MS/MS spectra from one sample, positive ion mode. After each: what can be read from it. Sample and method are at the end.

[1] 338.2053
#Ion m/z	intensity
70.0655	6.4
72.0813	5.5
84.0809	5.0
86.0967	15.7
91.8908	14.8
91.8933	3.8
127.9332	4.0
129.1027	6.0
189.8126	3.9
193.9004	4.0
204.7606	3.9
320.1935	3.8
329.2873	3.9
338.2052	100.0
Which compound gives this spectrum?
Ion formula probably C15H29N3NaO4+. A better scan would help confirm this. It comes off at 147 s.

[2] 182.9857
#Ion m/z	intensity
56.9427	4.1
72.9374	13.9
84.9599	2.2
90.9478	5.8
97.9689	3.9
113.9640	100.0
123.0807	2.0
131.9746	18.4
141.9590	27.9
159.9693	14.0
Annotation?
Likely inorganic or metal-containing ion. It comes off at 149 s.

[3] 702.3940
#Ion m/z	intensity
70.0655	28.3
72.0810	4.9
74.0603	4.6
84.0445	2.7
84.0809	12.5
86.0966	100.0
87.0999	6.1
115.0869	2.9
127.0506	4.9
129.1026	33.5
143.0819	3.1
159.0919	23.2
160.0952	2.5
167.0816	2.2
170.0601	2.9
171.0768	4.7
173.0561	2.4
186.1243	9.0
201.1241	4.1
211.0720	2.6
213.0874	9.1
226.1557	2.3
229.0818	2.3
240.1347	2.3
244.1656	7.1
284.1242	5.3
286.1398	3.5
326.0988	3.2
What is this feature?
Small ions: 159.0919 C10H11N2+, 129.1026 C6H13N2O+, 86.0966 C5H12N+, 84.0809 C5H10N+, 70.0655 C4H8N+. Commonly read as 159.0919 (tryptophan immonium), 86.0966 (leucine or isoleucine immonium), 70.0655 (proline immonium), though other structures fit. It comes off at 150 s.

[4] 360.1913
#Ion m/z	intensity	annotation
70.0655	100.0	C4H8N+
71.0688	5.1
86.0965	19.7	C5H12N+
91.8916	2.4
98.0602	3.5
116.0708	16.5	C5H10NO2+
120.0811	37.1	C8H10N+
121.0844	3.1
201.1239	9.8	C9H17N2O3+ loss of C10H9NO
213.1237	57.4	C10H17N2O3+ loss of C9H9NO
214.1271	7.8
217.1337	39.6	C13H17N2O+ loss of C6H9NO3
218.1376	5.6
245.1286	30.4	C14H17N2O2+ loss of C5H9NO2
246.1318	4.8
360.1916	5.4	C19H26N3O4+ (precursor)
What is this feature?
[M+H]+ of C19H25N3O4; probably Phe-Pro-Pro, NC(Cc1ccccc1)C(=O)N1CCCC1C(=O)N1CCCC1C(=O)O or a near isomer. It comes off at 153 s.
Possible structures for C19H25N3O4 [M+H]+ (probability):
  Phe-Pro-Pro, NC(Cc1ccccc1)C(=O)N1CCCC1C(=O)N1CCCC1C(=O)O 0.74
  not listed 0.26

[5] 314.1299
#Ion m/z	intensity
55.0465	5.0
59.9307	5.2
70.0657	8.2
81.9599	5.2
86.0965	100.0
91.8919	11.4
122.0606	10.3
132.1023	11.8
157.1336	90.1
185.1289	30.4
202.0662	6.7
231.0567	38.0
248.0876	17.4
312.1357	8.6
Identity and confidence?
Ion formula probably C17H17FN3O2+. Another ion of the same compound would help confirm this. It comes off at 155 s.

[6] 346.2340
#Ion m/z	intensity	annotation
72.0811	2.2
74.0603	18.3	C3H8NO+
86.0965	100.0	C5H12N+
87.0999	5.0
120.0811	2.3
125.1076	7.3	C7H13N2+
132.1022	14.0	C6H14NO2+
142.1230	27.3	C8H16NO+
152.1072	11.1	C9H14NO+ loss of C7H18N2O4
169.1337	7.2	C9H17N2O+ loss of C7H15NO4
187.0902	5.1
187.1445	56.7	C9H19N2O2+ loss of C7H13NO3
188.1480	3.8
197.1292	7.9	C10H17N2O2+ loss of C6H15NO3
215.1392	44.9	C10H19N2O3+ loss of C6H13NO2
216.1426	5.6
233.1497	29.1	C10H21N2O4+ loss of C6H11NO
243.1336	4.0
328.2234	5.9	C16H30N3O4+ loss of H2O
Identity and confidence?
Tentatively Thr-Leu-Ile, CCC(C)C(NC(=O)C(CC(C)C)NC(=O)C(N)C(C)O)C(=O)O or a related isomer (C16H31N3O5, [M+H]+). Class: Polypeptides. It comes off at 157 s.
Possible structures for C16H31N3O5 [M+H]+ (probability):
  Thr-Ile-Ile, CCC(C)C(NC(=O)C(NC(=O)C(N)C(C)O)C(C)CC)C(=O)O 0.13
  Thr-Ile-Leu, CCC(C)C(NC(=O)C(N)C(C)O)C(=O)NC(CC(C)C)C(=O)O 0.07
  Thr-Leu-Ile, CCC(C)C(NC(=O)C(CC(C)C)NC(=O)C(N)C(C)O)C(=O)O 0.05
  not listed 0.75

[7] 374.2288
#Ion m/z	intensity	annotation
70.0654	50.7	C4H8N+
72.0812	15.8	C4H10N+
84.0444	16.5	C4H6NO+
84.0809	10.2	C5H10N+
86.0965	100.0	C5H12N+
88.0394	18.1	C3H6NO2+
102.0550	11.9	C4H8NO2+
116.0707	6.2	C5H10NO2+
120.0810	17.0	C8H10N+
129.1026	28.8	C6H13N2O+
131.1183	8.9	C6H15N2O+
132.1023	36.3	C6H14NO2+
181.0616	12.8	C8H9N2O3+ loss of C9H23NO3
188.0712	6.6	C11H10NO2+ loss of C6H22N2O4
197.1288	21.3	C10H17N2O2+ loss of C7H15NO4
215.1391	22.9	C10H19N2O3+ loss of C7H13NO3
217.0821	12.8	C8H13N2O5+ loss of C9H19NO
225.1233	10.3	C11H17N2O3+ loss of C6H15NO3
229.1548	24.9	C11H21N2O3+ loss of C6H11NO3
233.1646	4.5	C14H21N2O+ loss of C3H11NO5
243.1339	14.1	C11H19N2O4+ loss of C6H13NO2
245.1086	19.7
246.1120	4.9
268.1442	5.7
288.1505	34.0
289.1537	17.2
332.1404	45.3
333.1436	24.1
What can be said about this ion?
Ion formula probably C17H32N3O6+. It comes off at 157 s.
Possible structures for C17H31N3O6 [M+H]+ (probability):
  Leu-Glu-Ile, CCC(C)C(NC(=O)C(CCC(=O)O)NC(=O)C(N)CC(C)C)C(=O)O 0.08
  Glu-Leu-Ile, CCC(C)C(NC(=O)C(CC(C)C)NC(=O)C(N)CCC(=O)O)C(=O)O 0.07
  Ile-Glu-Ile, CCC(C)C(N)C(=O)NC(CCC(=O)O)C(=O)NC(C(=O)O)C(C)CC 0.06
  Ile-Glu-Leu, CCC(C)C(N)C(=O)NC(CCC(=O)O)C(=O)NC(CC(C)C)C(=O)O 0.06
  not listed 0.73

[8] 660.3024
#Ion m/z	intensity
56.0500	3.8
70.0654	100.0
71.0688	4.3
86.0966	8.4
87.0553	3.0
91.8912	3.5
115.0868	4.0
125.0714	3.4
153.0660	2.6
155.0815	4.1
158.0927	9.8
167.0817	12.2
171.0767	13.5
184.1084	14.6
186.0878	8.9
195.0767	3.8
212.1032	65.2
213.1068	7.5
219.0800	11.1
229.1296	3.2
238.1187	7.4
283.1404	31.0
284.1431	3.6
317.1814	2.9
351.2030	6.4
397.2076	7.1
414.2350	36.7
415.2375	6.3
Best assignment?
Small ions: 171.0767 C7H11N2O3+, 167.0817 C8H11N2O2+, 158.0927 C6H12N3O2+, 86.0966 C5H12N+, 70.0654 C4H8N+. Commonly read as 70.0654 (proline immonium), though other structures fit. It comes off at 159 s.

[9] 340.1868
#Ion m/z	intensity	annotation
70.0654	20.2	C4H8N+
84.0444	3.4
86.0965	10.5	C5H12N+
116.0708	100.0	C5H10NO2+
117.0741	5.1
129.0660	6.0	C5H9N2O2+
197.1290	17.2	C10H17N2O2+ loss of C6H9NO3
Which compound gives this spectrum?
Tentatively CCC(C)C(NC(=O)C1CCC(=O)N1)C(=O)N1CCCC1C(=O)O or a related isomer (C16H25N3O5, [M+H]+). It comes off at 159 s.
Possible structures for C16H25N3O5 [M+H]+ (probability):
  CCC(C)C(NC(=O)C1CCC(=O)N1)C(=O)N1CCCC1C(=O)O 0.60
  CC(C)CC(NC(=O)C1CCC(=O)N1)C(=O)N1CCCC1C(=O)O 0.11
  not listed 0.29

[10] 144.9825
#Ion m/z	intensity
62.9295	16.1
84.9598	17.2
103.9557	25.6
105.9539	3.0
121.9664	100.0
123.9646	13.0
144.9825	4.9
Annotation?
Likely inorganic or metal-containing ion. It comes off at 160 s.

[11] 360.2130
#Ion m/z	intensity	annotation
70.0655	14.3	C4H8N+
72.0810	7.0	C4H10N+
86.0965	42.5	C5H12N+
87.1000	3.1
91.8898	3.3
91.8926	2.9
120.0812	3.8
129.1028	2.5
132.1023	11.7	C6H14NO2+
141.1029	5.7	C7H13N2O+
156.1023	4.7	C8H14NO2+
170.0605	3.8
183.1132	10.6	C9H15N2O2+ loss of C7H15NO4
201.1238	100.0	C9H17N2O3+ loss of C7H13NO3
202.1277	6.9
213.1238	2.9
217.1341	3.7
229.1187	19.3	C10H17N2O4+ loss of C6H13NO2
230.1222	2.4
Annotation?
Tentatively Asp-Leu-Ile, CCC(C)C(NC(=O)C(CC(C)C)NC(=O)C(N)CC(=O)O)C(=O)O or a related isomer (C16H29N3O6, [M+H]+). It comes off at 162 s.
Possible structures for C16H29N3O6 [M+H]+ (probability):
  Asp-Ile-Ile, CCC(C)C(NC(=O)C(NC(=O)C(N)CC(=O)O)C(C)CC)C(=O)O 0.11
  Asp-Leu-Ile, CCC(C)C(NC(=O)C(CC(C)C)NC(=O)C(N)CC(=O)O)C(=O)O 0.08
  Asp-Leu-Leu, CC(C)CC(NC(=O)C(CC(C)C)NC(=O)C(N)CC(=O)O)C(=O)O 0.07
  Asp-Ile-Leu, CCC(C)C(NC(=O)C(N)CC(=O)O)C(=O)NC(CC(C)C)C(=O)O 0.07
  not listed 0.67

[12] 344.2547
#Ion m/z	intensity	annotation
72.0811	5.7	C4H10N+
86.0965	100.0	C5H12N+
87.1000	4.7
89.0598	2.4
118.0865	2.4
133.0864	2.2
146.1178	3.5
173.1288	13.1	C8H17N2O2+ loss of C9H17NO2
185.1651	5.1	C10H21N2O+ loss of C7H13NO3
199.1810	52.7	C11H23N2O+ loss of C6H11NO3
200.1844	4.6
201.1236	3.3
227.1755	20.0	C12H23N2O2+ loss of C5H11NO2
228.1786	3.3
231.1703	9.0	C11H23N2O3+ loss of C6H11NO
What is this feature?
Tentatively Leu-Ile-Val, CCC(C)C(NC(=O)C(N)CC(C)C)C(=O)NC(C(=O)O)C(C)C or a related isomer (C17H33N3O4, [M+H]+). It comes off at 164 s.
Possible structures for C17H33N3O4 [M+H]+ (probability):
  Ile-Ile-Val, CCC(C)C(N)C(=O)NC(C(=O)NC(C(=O)O)C(C)C)C(C)CC 0.18
  Leu-Ile-Val, CCC(C)C(NC(=O)C(N)CC(C)C)C(=O)NC(C(=O)O)C(C)C 0.07
  Ile-Leu-Val, CCC(C)C(N)C(=O)NC(CC(C)C)C(=O)NC(C(=O)O)C(C)C 0.07
  Leu-Leu-Val, CC(C)CC(N)C(=O)NC(CC(C)C)C(=O)NC(C(=O)O)C(C)C 0.05
  not listed 0.63

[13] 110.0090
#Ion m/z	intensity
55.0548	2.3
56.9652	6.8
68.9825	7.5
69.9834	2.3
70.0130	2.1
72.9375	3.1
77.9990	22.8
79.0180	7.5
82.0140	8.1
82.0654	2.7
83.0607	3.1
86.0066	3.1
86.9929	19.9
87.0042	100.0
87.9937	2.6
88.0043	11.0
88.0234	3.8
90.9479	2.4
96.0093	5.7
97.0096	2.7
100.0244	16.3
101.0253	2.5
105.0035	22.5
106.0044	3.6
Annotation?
Probably not a sample metabolite as such: magnesium adduct ion, MgC3H4NO2+. It comes off at 165 s.

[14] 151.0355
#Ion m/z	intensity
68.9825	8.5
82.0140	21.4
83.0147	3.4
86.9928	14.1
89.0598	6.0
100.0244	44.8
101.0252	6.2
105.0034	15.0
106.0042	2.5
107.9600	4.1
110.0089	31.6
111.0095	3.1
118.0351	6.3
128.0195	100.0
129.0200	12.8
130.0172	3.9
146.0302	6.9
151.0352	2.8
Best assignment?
Probably not a sample metabolite as such: magnesium adduct ion, MgC5H7N2O2+. It comes off at 166 s.

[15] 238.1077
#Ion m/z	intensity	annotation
89.0598	10.9	C4H9O2+ loss of C8H7NO2
120.0811	100.0	C8H10N+ loss of C4H6O4
121.0843	9.9
133.0862	4.8	C6H13O3+ loss of C6H3NO
166.0865	9.4	C9H12NO2+ loss of C3H4O2
192.1023	37.2	C11H14NO2+ loss of CH2O2
193.1058	4.5
What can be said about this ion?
[M+H]+ of C12H15NO4; best candidate, uncertain: N-lactoyl-phenylalanine, CC(O)C(=O)NC(Cc1ccccc1)C(=O)O. It comes off at 169 s.
Possible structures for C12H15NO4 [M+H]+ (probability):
  N-lactoyl-phenylalanine, CC(O)C(=O)NC(Cc1ccccc1)C(=O)O 0.59
  3-hydroxypropionyl phenylalanine, O=C(CCO)NC(Cc1ccccc1)C(=O)O 0.07
  not listed 0.34

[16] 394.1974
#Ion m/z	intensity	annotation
56.0500	2.9
70.0653	3.1
72.0810	4.3	C4H10N+
86.0965	35.6	C5H12N+
92.1065	2.8
104.0528	3.2
120.0810	100.0	C8H10N+
121.0845	8.6
129.1025	6.5	C6H13N2O+
132.1023	7.1	C6H14NO2+
141.1027	3.6
151.1178	2.8
156.1023	4.9	C8H14NO2+
166.0865	7.4	C9H12NO2+
183.1132	4.8	C9H15N2O2+
183.7887	2.8
200.1398	10.2	C9H18N3O2+ loss of C10H10O4
201.1240	42.7	C9H17N2O3+ loss of C10H11NO3
212.0923	2.7
217.0969	12.9	C12H13N2O2+ loss of C7H15NO4
229.1182	5.4	C10H17N2O4+ loss of C9H11NO2
235.1084	14.9	C12H15N2O3+ loss of C7H13NO3
247.1290	5.0	C10H19N2O5+ loss of C9H9NO
263.1024	15.1	C13H15N2O4+ loss of C6H13NO2
311.1861	2.9
349.0796	2.8
354.1204	2.9
367.1147	3.4
Which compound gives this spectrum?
C19H28N3O6+; most likely C19H27N3O6 as [M+H]+. No structure assigned. Class: Polypeptides. It comes off at 169 s.
Possible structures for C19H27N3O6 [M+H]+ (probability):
  Phe-Asp-Ile, CCC(C)C(NC(=O)C(CC(=O)O)NC(=O)C(N)Cc1ccccc1)C(=O)O 0.19
  Phe-Asp-Leu, CC(C)CC(NC(=O)C(CC(=O)O)NC(=O)C(N)Cc1ccccc1)C(=O)O 0.13
  not listed 0.68

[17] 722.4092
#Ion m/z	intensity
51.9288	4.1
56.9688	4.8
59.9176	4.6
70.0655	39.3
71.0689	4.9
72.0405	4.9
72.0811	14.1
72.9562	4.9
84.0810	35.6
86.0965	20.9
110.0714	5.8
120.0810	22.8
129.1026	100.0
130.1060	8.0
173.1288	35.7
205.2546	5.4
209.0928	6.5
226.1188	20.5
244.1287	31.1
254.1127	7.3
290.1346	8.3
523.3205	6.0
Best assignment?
Small ions: 173.1288 C8H17N2O2+, 129.1026 C6H13N2O+, 120.0810 C8H10N+, 110.0714 C5H8N3+, 86.0965 C5H12N+, 84.0810 C5H10N+, 72.0811 C4H10N+, 70.0655 C4H8N+. Commonly read as 120.0810 (phenylalanine immonium), 86.0965 (leucine or isoleucine immonium), 84.0810 (lysine or pipecolate immonium), though other structures fit. It comes off at 171 s.

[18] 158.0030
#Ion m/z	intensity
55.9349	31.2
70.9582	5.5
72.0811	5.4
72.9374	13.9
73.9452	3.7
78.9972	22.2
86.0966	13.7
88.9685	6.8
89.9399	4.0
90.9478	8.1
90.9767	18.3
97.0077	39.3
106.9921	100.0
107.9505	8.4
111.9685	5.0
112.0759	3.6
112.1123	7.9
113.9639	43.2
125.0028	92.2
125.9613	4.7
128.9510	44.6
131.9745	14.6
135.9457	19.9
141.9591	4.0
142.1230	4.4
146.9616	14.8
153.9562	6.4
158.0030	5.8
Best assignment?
No confident match or formula. It comes off at 172 s.

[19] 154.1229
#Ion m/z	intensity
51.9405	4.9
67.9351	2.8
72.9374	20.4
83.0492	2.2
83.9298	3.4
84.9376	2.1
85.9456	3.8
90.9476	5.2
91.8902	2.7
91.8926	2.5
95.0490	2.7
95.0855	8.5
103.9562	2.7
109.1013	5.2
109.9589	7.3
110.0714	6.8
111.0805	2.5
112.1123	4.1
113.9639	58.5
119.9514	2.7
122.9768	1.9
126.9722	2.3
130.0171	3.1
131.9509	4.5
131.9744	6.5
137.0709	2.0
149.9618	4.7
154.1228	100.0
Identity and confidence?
Likely inorganic or metal-containing ion. It comes off at 173 s.

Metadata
Organism: Homo sapiens
Instrument: Q Exactive
Study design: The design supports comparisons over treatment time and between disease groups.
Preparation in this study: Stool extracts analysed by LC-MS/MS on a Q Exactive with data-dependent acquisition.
This injection: clinical group: ulcerative colitis; material: feces; time: week 2
Title: Untargeted Metabolomics Samples UCSD
